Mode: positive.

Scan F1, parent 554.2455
[102.0537, 19.1][C4H8NO2+] [120.0805, 28.7][C8H10N+] [127.0863, 18.4][C6H11N2O+] [129.1012, 28.4][C6H13N2O+] [131.0809, 89.6][C5H11N2O2+] [155.0806, 17.1][C7H11N2O2+] [159.0755, 94.1][C6H11N2O3+] [166.0855, 64.3][C9H12NO2+] [167.0842, 15.5][C13H11+] [173.0916, 87.0][C7H13N2O3+] [185.0903, 23.4] [186.0879, 49.0] [203.1044, 18.5][C11H13N3O+•] [219.1130, 18.0] [231.0970, 24.3][C9H15N2O5+] [257.1600, 80.0][C11H21N4O3+] [267.1325, 41.8][C13H19N2O4+] [268.1315, 16.5][C17H18NO2+] [272.1604, 15.7] [285.1557, 76.8] [286.1416, 57.4][C17H20NO3+] [288.1207, 29.2] [356.2302, 37.9][C21H30N3O2+ (loss of C3H6N2O8)] [360.1539, 16.8][C18H22N3O5+ (loss of C6H14N2O5)] [383.1925, 100.0] [384.2039, 24.9][C22H28N2O4+•] [389.1689, 16.3][C20H25N2O6+ (loss of C4H11N3O4)] [440.2133, 29.0]
Best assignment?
Tentative composition C24H36N5O10+. This ion alone may not settle the call. Estimated probability 0.59. RT = 2.7 min

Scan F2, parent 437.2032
[84.0427, 11.0] [86.0961, 9.7][C5H12N+] [101.0695, 6.9][C4H9N2O+] [102.0540, 7.6][C4H8NO2+] [110.0694, 16.4] [116.0692, 16.7][C5H10NO2+] [120.0800, 13.5][C8H10N+] [136.0739, 5.4] [155.0816, 9.4][C7H11N2O2+] [156.0755, 6.7][C6H10N3O2+] [158.0920, 5.9][C6H12N3O2+] [167.0792, 4.5] [173.0898, 7.8] [177.0568, 7.3] [189.0867, 8.4][C7H13N2O4+] [195.0760, 100.0][C9H11N2O3+] [196.0796, 10.3] [199.0716, 4.8] [199.1074, 8.1][C9H15N2O3+] [213.0880, 4.7] [223.0710, 100.0][C10H11N2O4+] [224.0751, 11.5] [232.1426, 14.9][C13H18N3O+] [277.1390, 5.5][C11H21N2O6+ (loss of C9H8N2O)] [294.1433, 10.8][C14H20N3O4+ (loss of C6H9NO3)] [322.1378, 6.8][C15H20N3O5+ (loss of C5H9NO2)] [322.1856, 7.0] [383.2127, 6.5]
Best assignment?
Tentative composition C20H29N4O7+. Estimated probability 0.58. RT = 2.9 min

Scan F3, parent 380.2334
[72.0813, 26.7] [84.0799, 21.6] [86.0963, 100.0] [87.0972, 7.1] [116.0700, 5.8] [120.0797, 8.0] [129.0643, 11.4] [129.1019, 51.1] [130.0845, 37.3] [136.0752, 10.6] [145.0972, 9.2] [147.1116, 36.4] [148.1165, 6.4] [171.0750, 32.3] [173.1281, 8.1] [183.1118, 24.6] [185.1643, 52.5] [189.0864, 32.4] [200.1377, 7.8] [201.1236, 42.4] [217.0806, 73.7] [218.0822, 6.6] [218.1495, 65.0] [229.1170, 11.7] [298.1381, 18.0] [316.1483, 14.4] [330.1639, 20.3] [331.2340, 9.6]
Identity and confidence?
By mass alone: 171.0750 C7H11N2O3+, 147.1116 C6H15N2O2+, 136.0752 C8H10NO+, 129.1019 C6H13N2O+, 120.0797 C8H10N+, 116.0700 C5H10NO2+, 86.0963 C5H12N+, 84.0799 C5H10N+. No formula scored well. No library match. RT = 3.0 min

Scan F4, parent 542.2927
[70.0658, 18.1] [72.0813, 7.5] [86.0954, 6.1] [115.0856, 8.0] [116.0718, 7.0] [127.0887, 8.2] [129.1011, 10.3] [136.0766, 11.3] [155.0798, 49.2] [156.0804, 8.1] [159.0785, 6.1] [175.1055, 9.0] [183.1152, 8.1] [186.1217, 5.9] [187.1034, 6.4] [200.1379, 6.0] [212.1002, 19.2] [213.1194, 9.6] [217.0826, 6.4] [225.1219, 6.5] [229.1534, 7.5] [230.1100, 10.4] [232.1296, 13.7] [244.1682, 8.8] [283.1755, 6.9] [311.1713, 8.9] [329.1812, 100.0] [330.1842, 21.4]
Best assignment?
By mass alone: 115.0856 C5H11N2O+, 86.0954 C5H12N+. No formula scored well. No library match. RT = 2.9 min

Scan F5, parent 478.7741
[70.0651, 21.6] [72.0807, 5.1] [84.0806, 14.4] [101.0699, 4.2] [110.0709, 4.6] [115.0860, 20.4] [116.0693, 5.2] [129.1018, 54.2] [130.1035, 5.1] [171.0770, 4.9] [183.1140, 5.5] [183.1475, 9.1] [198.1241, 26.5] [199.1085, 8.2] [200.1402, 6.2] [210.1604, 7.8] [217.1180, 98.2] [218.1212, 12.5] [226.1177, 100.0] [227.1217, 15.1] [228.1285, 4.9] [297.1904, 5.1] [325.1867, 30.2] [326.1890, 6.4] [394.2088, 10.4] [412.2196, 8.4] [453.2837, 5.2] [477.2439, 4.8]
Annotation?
By mass alone: 129.1018 C6H13N2O+, 115.0860 C5H11N2O+, 84.0806 C5H10N+, 72.0807 C4H10N+, 70.0651 C4H8N+. No formula scored well. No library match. RT = 2.8 min

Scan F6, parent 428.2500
[72.0808, 11.1][C4H10N+] [86.0948, 3.5] [116.0697, 21.4][C5H10NO2+] [129.1017, 100.0][C6H13N2O+] [130.1040, 7.3] [157.0966, 70.8][C7H13N2O2+] [158.1003, 8.2] [183.1493, 7.2][C10H19N2O+] [214.1181, 55.9][C9H16N3O3+] [215.1211, 6.8] [267.1807, 10.6][C13H23N4O2+ (loss of C6H11NO4)] [285.1911, 13.4][C13H25N4O3+ (loss of C6H9NO3)]
Identity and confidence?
[M+H]+ of C19H33N5O6; a weak lead is CC(C)C(NC(=O)CN)C(=O)NCC(=O)NC(C(=O)N1CCCC1C(=O)O)C(C)C or something close to it. Estimated probability 0.61. RT = 2.9 min.
Chance of each structure for C19H33N5O6 [M+H]+: CC(C)C(NC(=O)CN)C(=O)NCC(=O)NC(C(=O)N1CCCC1C(=O)O)C(C)C (0.61); something else (0.39)

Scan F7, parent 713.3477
[143.0830, 3.5] [155.0784, 3.4] [171.0762, 18.5][C7H11N2O3+] [260.1240, 27.0] [261.1267, 3.7] [284.1623, 5.8][C18H22NO2+] [317.1451, 8.8] [337.1502, 6.6] [355.1627, 4.4][C20H23N2O4+] [369.2164, 4.5][C22H29N2O3+] [397.2054, 3.8] [412.1873, 3.4] [426.2391, 5.9] [430.1931, 100.0] [431.1945, 15.8] [454.2339, 3.5] [543.2770, 3.5] [713.3466, 48.6][C30H49N8O12+ precursor]
Annotation?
Tentative composition C30H49N8O12+. Estimated probability 0.77. RT = 2.7 min

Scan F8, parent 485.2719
[70.0640, 8.6][C4H8N+] [72.0801, 10.9][C4H10N+] [86.0967, 8.2][C5H12N+] [102.0534, 3.3] [110.0716, 5.4][C5H8N3+] [116.0684, 4.5] [129.1016, 81.8][C6H13N2O+] [130.1042, 10.2] [136.0759, 8.9][C8H10NO+] [155.0812, 3.6] [157.0970, 75.3][C7H13N2O2+] [158.1002, 7.7] [159.0777, 3.3] [169.0953, 7.7] [171.1134, 4.4] [173.0913, 100.0][C7H13N2O3+] [174.0940, 12.8] [182.0797, 4.0] [183.1490, 9.8][C10H19N2O+] [211.1436, 3.9] [214.1181, 75.9][C9H16N3O3+] [215.1210, 10.7] [244.1311, 5.0] [267.1825, 9.4] [285.1917, 29.3][C13H25N4O3+] [286.1934, 5.5] [313.1849, 9.8][C14H25N4O4+ (loss of C7H12N2O3)]
Identity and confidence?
Likely formula C21H36N6O7 ([M+H]+, ion C21H37N6O7+). Estimated probability 0.88. RT = 2.7 min.
Chance of each structure for C21H36N6O7 [M+H]+: CC(C)C(NC(=O)CN)C(=O)NCC(=O)NC(C(=O)N1CCCC1C(=O)NCC(=O)O)C(C)C (in silico) (0.19); something else (0.81)

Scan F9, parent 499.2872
[70.0648, 29.7][C4H8N+] [72.0792, 11.5] [86.0957, 31.1][C5H12N+] [115.0859, 12.6][C5H11N2O+] [116.0710, 32.7][C5H10NO2+] [129.1010, 100.0][C6H13N2O+] [136.0742, 16.2][C8H10NO+] [143.1174, 13.2][C7H15N2O+] [155.0810, 82.3][C7H11N2O2+] [157.0962, 95.8][C7H13N2O2+] [171.1124, 11.3][C8H15N2O2+] [173.0933, 17.3][C10H11N3+•] [184.1098, 14.5] [187.1076, 92.7][C8H15N2O3+] [188.1081, 13.1] [200.1005, 17.7][C6H12N6O2+•] [201.0884, 12.2][C11H11N3O+•] [212.1012, 24.2][C9H14N3O3+] [214.1181, 57.4][C9H16N3O3+] [226.1517, 18.0][C9H18N6O+•] [254.1479, 25.8][C12H20N3O3+] [265.1611, 11.4][C8H21N6O4+] [267.1787, 11.0][C12H27O6+] [283.1767, 14.6][C15H25NO4+•] [285.1562, 13.8][C14H23NO5+•] [285.1927, 19.5] [329.1833, 26.8][C19H25N2O3+ (loss of C3H14N4O4)] [343.2023, 13.6]
Best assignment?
Likely formula C22H38N6O7 ([M+H]+, ion C22H39N6O7+). This scan alone may not settle the call. Estimated probability 0.89. RT = 2.8 min

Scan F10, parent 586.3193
[116.0700, 39.3][C5H10NO2+] [129.1017, 19.3][C6H13N2O+] [143.1161, 43.7] [171.1131, 38.7] [183.1123, 19.3][C9H15N2O2+] [186.1240, 20.5] [187.1077, 26.6][C8H15N2O3+] [197.1639, 25.3][C11H21N2O+] [203.1024, 100.0] [214.1187, 38.7] [225.1593, 31.1][C12H21N2O2+] [228.1338, 29.7][C10H18N3O3+] [244.1297, 21.3][C11H14N7+] [257.1620, 21.5] [271.1413, 32.6] [282.1812, 28.1] [285.1555, 57.9] [301.1508, 39.4] [344.1942, 19.4] [354.1782, 22.4][C17H26N2O6+•] [356.2281, 97.0][C16H30N5O4+] [357.2294, 20.4] [372.1874, 22.0] [384.2224, 37.5] [414.2356, 27.5][C23H32N3O4+ (loss of C2H12N4O5)] [443.2596, 52.3][C19H35N6O6+ (loss of C6H9NO3)] [453.2470, 24.6] [471.2577, 46.6]
Annotation?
Likely formula C25H43N7O9 ([M+H]+, ion C25H44N7O9+). Estimated probability 0.76. RT = 3.0 min

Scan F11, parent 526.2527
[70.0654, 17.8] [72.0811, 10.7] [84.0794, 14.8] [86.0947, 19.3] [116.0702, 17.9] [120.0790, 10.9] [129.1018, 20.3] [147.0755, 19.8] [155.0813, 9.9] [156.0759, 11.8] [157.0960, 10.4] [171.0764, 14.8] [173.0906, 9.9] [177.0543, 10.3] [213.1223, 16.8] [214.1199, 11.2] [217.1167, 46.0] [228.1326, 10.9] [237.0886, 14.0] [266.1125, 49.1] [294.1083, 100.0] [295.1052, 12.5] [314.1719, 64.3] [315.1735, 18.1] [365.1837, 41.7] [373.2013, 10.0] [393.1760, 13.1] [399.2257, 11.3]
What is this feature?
By mass alone: 173.0906 C7H13N2O3+, 156.0759 C6H10N3O2+, 147.0755 C5H11N2O3+, 129.1018 C6H13N2O+, 116.0702 C5H10NO2+, 72.0811 C4H10N+, 70.0654 C4H8N+. No formula scored well. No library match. RT = 2.9 min

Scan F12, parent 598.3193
[70.0638, 10.4] [86.0964, 6.7][C5H12N+] [115.0856, 6.3][C5H11N2O+] [128.0705, 6.3][C6H10NO2+] [129.0672, 5.4] [129.1003, 6.9] [136.0771, 7.3] [143.0815, 5.8][C6H11N2O2+] [155.0808, 44.0][C7H11N2O2+] [159.0744, 7.8] [171.0765, 5.8][C7H11N2O3+] [171.1145, 14.2] [173.0897, 10.1] [187.1062, 11.1][C8H15N2O3+] [189.0873, 7.3][C8H9N6+] [199.1060, 27.2][C9H15N2O3+] [226.1515, 10.6] [229.1553, 9.3] [248.1241, 16.8] [254.1485, 20.3][C12H20N3O3+] [258.1087, 11.0][C11H12N7O+] [259.1052, 6.0] [327.1687, 7.6][C19H23N2O3+] [345.1767, 100.0] [346.1747, 18.9][C18H24N3O4+] [428.2105, 5.7][C18H30N5O7+ (loss of C8H14N2O2)] [434.2433, 5.5] [598.3198, 54.1][C26H44N7O9+ precursor]
What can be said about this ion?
Tentative composition C26H44N7O9+. This ion alone may not settle the call. Estimated probability 0.53. RT = 2.7 min

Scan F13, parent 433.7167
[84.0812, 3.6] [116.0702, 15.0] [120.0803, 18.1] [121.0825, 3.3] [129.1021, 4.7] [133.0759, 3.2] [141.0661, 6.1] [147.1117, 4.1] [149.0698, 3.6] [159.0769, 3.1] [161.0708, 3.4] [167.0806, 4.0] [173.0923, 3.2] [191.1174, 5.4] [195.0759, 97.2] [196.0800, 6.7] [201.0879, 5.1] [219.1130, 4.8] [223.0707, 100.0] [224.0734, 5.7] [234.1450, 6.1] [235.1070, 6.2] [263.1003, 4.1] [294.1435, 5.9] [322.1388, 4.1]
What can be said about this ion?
By mass alone: 120.0803 C8H10N+, 116.0702 C5H10NO2+. No formula scored well. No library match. RT = 2.8 min

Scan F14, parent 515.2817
[70.0648, 10.6][C4H8N+] [86.0966, 10.7][C5H12N+] [110.0709, 8.7][C5H8N3+] [120.0816, 9.2] [129.1024, 57.1][C6H13N2O+] [130.0472, 7.8] [143.0821, 13.9] [143.1159, 28.3] [155.0819, 10.2] [157.0955, 44.4][C7H13N2O2+] [173.0910, 19.1][C7H13N2O3+] [185.1654, 11.7] [187.1061, 11.4][C8H15N2O3+] [187.1420, 11.5] [189.0866, 100.0] [190.0898, 8.1] [197.1646, 9.3][C11H21N2O+] [199.1079, 9.6] [201.1249, 7.9] [214.1184, 63.2][C9H16N3O3+] [225.1587, 8.9][C12H21N2O2+] [226.1197, 9.0] [228.1318, 11.7][C8H16N6O2+•] [281.1987, 10.2][C19H25N2+] [299.2030, 14.0][C9H27N6O5+] [327.2029, 9.1] [343.1986, 8.0][C20H27N2O3+ (loss of C2H12N4O5)] [413.2428, 9.7]
Annotation?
Tentative composition C22H39N6O8+. This ion alone may not settle the call. Estimated probability 0.52. RT = 2.8 min

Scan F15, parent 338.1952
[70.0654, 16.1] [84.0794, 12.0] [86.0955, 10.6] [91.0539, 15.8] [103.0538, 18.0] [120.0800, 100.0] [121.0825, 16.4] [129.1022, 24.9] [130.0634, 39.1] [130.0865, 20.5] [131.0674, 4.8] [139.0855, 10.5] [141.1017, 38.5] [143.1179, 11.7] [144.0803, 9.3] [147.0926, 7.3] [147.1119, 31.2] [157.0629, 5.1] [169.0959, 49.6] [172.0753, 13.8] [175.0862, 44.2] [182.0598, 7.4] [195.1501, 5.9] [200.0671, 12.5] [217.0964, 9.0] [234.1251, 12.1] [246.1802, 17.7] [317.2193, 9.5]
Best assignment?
By mass alone: 147.1119 C6H15N2O2+, 144.0803 C10H10N+, 143.1179 C7H15N2O+, 141.1017 C7H13N2O+, 129.1022 C6H13N2O+, 120.0800 C8H10N+, 103.0538 C8H7+, 91.0539 C7H7+, 86.0955 C5H12N+, 70.0654 C4H8N+. No formula scored well. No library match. RT = 2.9 min

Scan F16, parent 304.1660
[72.0806, 12.3][C4H10N+] [84.0804, 3.1] [86.0960, 5.3][C5H12N+] [100.0759, 4.9][C5H10NO+] [118.0660, 5.0] [129.1015, 3.1] [130.0649, 3.1] [132.0798, 8.9][C9H10N+ (loss of C7H12N2O3)] [132.1016, 4.8][C6H14NO2+ (loss of C10H8N2O)] [143.0710, 3.2] [144.0804, 29.6][C10H10N+ (loss of C6H12N2O3)] [146.0592, 39.3][C9H8NO+ (loss of C7H14N2O2)] [147.0648, 4.7] [159.0907, 36.7][C10H11N2+ (loss of C6H11NO3)] [160.0928, 4.6] [170.0601, 12.9][C11H8NO+ (loss of C5H14N2O2)] [188.0700, 100.0][C11H10NO2+ (loss of C5H12N2O)] [189.0751, 9.4] [205.0957, 4.8][C11H13N2O2+ (loss of C5H9NO)] [287.1371, 3.9]
Identity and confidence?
[M+H]+ of C16H21N3O3; a weak lead is Val-trp, CC(C)C(N)C(=O)NC(Cc1c[nH]c2ccccc12)C(=O)O or something close to it. Estimated probability 0.62. RT = 2.9 min.
Chance of each structure for C16H21N3O3 [M+H]+: Val-trp, CC(C)C(N)C(=O)NC(Cc1c[nH]c2ccccc12)C(=O)O (0.62); 2-(2-aminopentanoylamino)-3-(1H-indol-3-yl)propanoic acid, CCCC(N)C(=O)NC(Cc1c[nH]c2ccccc12)C(=O)O (0.07); tryptophylvaline, CC(C)C(NC(=O)C(N)Cc1c[nH]c2ccccc12)C(=O)O (0.04); something else (0.27)

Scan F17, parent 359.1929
[70.0648, 13.8][C4H8N+] [84.0800, 60.4][C5H10N+] [85.0384, 16.6][C3H5N2O+] [86.0966, 97.3][C5H12N+] [88.0391, 12.9][C3H6NO2+] [110.0240, 14.4][C5H4NO2+] [113.1064, 16.9][C6H13N2+] [116.0725, 20.2] [129.1020, 77.8][C6H13N2O+] [130.0864, 100.0][C6H12NO2+] [138.0925, 19.3] [141.1013, 46.3][C7H13N2O+] [147.1119, 72.1][C6H15N2O2+] [155.1175, 26.7][C8H15N2O+] [157.0970, 12.7][C7H13N2O2+] [166.0853, 28.4][C9H12NO2+ (loss of C6H15N3O4)] [182.1264, 12.0] [183.1115, 35.7][C9H15N2O2+ (loss of C6H12N2O4)] [185.0550, 29.1][C7H9N2O4+ (loss of C8H18N2O2)] [199.1089, 16.1][C12H13N3+•] [200.1400, 14.4] [201.1219, 25.8][C9H17N2O3+ (loss of C6H10N2O3)] [203.0677, 30.3] [212.0909, 12.5][C10H14NO4+ (loss of C5H13N3O2)] [231.0600, 19.8][C8H11N2O6+ (loss of C7H16N2)] [260.1977, 49.2] [282.1462, 14.3] [354.1283, 17.8]
Identity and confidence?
Likely formula C15H26N4O6 ([M+H]+, ion C15H27N4O6+). This scan alone may not settle the call. Estimated probability 0.82. RT = 2.7 min.
Chance of each structure for C15H26N4O6 [M+H]+: CC(C)CC(NC(=O)CN)C(=O)N1CC(O)CC1C(=O)NCC(=O)O (in silico) (0.08); CCC(C)C(NC(=O)CN)C(=O)N1CC(O)CC1C(=O)NCC(=O)O (in silico) (0.03); something else (0.89)

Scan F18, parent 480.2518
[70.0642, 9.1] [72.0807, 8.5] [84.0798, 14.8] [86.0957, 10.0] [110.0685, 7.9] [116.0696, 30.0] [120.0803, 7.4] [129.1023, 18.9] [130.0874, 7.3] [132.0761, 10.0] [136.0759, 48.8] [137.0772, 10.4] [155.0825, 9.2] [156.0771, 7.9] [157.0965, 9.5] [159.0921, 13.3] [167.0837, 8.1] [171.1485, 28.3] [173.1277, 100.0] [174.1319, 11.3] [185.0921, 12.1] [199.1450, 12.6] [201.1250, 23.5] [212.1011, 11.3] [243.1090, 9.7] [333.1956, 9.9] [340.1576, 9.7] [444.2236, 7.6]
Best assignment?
By mass alone: 173.1277 C8H17N2O2+, 171.1485 C9H19N2O+, 157.0965 C7H13N2O2+, 129.1023 C6H13N2O+, 120.0803 C8H10N+, 116.0696 C5H10NO2+, 86.0957 C5H12N+, 84.0798 C5H10N+, 72.0807 C4H10N+, 70.0642 C4H8N+. No formula scored well. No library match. RT = 3.0 min

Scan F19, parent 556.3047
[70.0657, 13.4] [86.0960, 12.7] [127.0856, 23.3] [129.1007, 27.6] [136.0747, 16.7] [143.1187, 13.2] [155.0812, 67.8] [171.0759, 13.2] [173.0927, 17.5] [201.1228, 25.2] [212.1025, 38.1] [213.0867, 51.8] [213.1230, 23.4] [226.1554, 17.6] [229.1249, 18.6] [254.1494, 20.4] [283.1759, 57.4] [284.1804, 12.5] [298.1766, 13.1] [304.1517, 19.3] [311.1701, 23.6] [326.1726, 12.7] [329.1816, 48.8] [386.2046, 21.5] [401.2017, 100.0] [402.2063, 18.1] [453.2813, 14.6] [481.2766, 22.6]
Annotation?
By mass alone: 171.0759 C7H11N2O3+, 155.0812 C7H11N2O2+, 86.0960 C5H12N+. No formula scored well. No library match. RT = 3.0 min

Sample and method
Organism: Acinonyx jubatus
Acquired on: maXis
This injection: time: DAY 17; health: healthy; material: feces; method: C18 positive ESI maXis
Title: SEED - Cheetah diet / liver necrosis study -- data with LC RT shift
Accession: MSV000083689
